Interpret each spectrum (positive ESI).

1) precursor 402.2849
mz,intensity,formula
67.0260,24,
85.0634,24,
88.1121,100,C5H14N+
102.1273,54,C6H16N+
159.0383,21,
191.1060,22,C12H15O2+
Interpretation: Tentative composition C21H40NO6+. Confidence 0.66. The spectrum may be mixed. Eluted at 990 s. Collision energy 30.

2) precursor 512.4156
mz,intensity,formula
88.1122,34,
89.0598,89,C4H9O2+
133.0863,100,C6H13O3+
256.2635,35,C16H34NO+
283.2636,43,
Interpretation: Tentative composition C26H58NO8+. Likely class: Organooxygen compounds. Confidence 0.89. The spectrum may be mixed. Eluted at 990 s. Collision energy 30.

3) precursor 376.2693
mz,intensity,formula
84.0721,40,
88.1122,100,C5H14N+
170.1090,37,C13H14+•
278.0536,33,
Interpretation: Tentative composition C19H38NO6+. This scan alone may not settle the call. Confidence 0.71. The spectrum may be mixed. Eluted at 990 s. Collision energy 30.

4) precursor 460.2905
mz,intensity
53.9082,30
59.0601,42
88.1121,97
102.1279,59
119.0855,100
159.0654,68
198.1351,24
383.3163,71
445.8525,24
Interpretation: Low-mass fragments fit 159.0654 C7H11O4+, 119.0855 C9H11+, 102.1279 C6H16N+, 88.1121 C5H14N+, 59.0601 C2H7N2+. No confident formula. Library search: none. The spectrum may be mixed. Eluted at 990 s. Collision energy 30.

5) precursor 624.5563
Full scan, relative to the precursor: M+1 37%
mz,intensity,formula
88.1123,100,
337.2764,59,C24H35N+•
589.5222,62,
593.0745,56,
Interpretation: Tentative composition C38H74NO5+. Confidence 0.62. Eluted at 990 s. Collision energy 30.

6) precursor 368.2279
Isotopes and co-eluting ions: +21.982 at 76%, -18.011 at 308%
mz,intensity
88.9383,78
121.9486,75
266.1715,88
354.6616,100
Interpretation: Tentative composition C16H34NO8+. This ion alone may not settle the call. Some main peaks are unassigned, so the spectrum may be mixed. Eluted at 990 s. Collision energy 30.

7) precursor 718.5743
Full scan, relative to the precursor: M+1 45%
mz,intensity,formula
85.1011,41,C6H13+
99.1168,5,C7H15+
113.1323,3,
294.2792,11,C19H36NO+
577.5556,100,C38H73O3+
578.5586,12,
Interpretation: Tentatively the lipid PE O-35:1 (C40H80NO7P, [M+H]+). Confidence 0.50. Eluted at 990 s. Collision energy 30.

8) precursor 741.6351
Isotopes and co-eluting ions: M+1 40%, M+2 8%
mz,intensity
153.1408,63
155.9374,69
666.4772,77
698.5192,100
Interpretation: Ion formula C43H85N2O7+; adduct and structure open. This ion alone may not settle the call. Some main peaks are unassigned, so the spectrum may be mixed. Eluted at 990 s. Collision energy 30.

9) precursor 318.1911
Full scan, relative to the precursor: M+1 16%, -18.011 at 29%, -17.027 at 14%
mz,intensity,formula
97.0646,100,C6H9O+
99.0439,99,C5H7O2+
151.0444,38,
258.2411,47,
Interpretation: Tentative composition C15H28NO6+. Confidence 0.75. Eluted at 990 s. Collision energy 30.

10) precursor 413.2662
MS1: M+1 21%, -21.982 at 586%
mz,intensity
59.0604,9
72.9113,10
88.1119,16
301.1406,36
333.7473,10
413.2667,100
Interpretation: Ion formula C24H38NaO4+; adduct and structure open. This scan alone may not settle the call. Eluted at 990 s. Collision energy 30.

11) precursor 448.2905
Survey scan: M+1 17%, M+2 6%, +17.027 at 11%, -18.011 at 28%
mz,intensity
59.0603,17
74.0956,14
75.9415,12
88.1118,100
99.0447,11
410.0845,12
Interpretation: Low-mass fragments fit 88.1118 C5H14N+, 59.0603 C2H7N2+. No confident formula. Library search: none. Eluted at 991 s. Collision energy 30.

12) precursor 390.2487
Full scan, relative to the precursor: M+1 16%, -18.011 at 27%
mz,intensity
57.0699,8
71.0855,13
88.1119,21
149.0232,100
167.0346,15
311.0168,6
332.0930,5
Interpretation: Low-mass fragments fit 88.1119 C5H14N+, 71.0855 C5H11+, 57.0699 C4H9+. No confident formula. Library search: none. Eluted at 991 s. Collision energy 30.

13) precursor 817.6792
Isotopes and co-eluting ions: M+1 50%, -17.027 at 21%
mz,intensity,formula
86.0962,3,
184.0732,100,C5H15NO4P+
Interpretation: Tentative composition C46H94N2O7P+. This ion alone may not settle the call. Confidence 0.84. Eluted at 991 s. Collision energy 30.

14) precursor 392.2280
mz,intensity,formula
57.0699,11,C4H9+
71.0854,14,C5H11+
88.1121,12,
149.0231,100,C8H5O3+
150.0265,38,
167.0344,12,C8H7O4+
168.0373,7,
Interpretation: Tentative composition C18H34NO8+. This spectrum alone may not be enough to confirm it. Confidence 0.62. The spectrum may be mixed. Eluted at 991 s. Collision energy 30.

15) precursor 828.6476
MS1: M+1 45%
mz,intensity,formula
184.0520,5,
184.0731,100,C5H15NO4P+
Interpretation: Tentative composition C47H91NO8P+. Confidence 0.82. Eluted at 991 s. Collision energy 30.

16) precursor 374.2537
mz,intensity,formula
59.0603,41,
88.1119,100,C5H14N+
102.1284,31,C6H16N+
130.1298,32,
Interpretation: Tentative composition C19H36NO6+. This scan alone may not settle the call. Confidence 0.88. The spectrum may be mixed. Eluted at 991 s. Collision energy 30.

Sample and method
Organism: Caenorhabditis elegans
Instrument: Thermo Orbitrap ID-X Tribrid
Study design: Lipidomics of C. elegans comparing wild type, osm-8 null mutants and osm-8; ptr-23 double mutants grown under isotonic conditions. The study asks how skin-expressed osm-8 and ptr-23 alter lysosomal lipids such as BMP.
Material: whole worms (day 1 adults)
Time: day 1 adult
Medium: NGM plates with OP50, 51 mM NaCl
Genotype: osm-8(dr170) mutant
Method: positive mode lipidomics, C18
Data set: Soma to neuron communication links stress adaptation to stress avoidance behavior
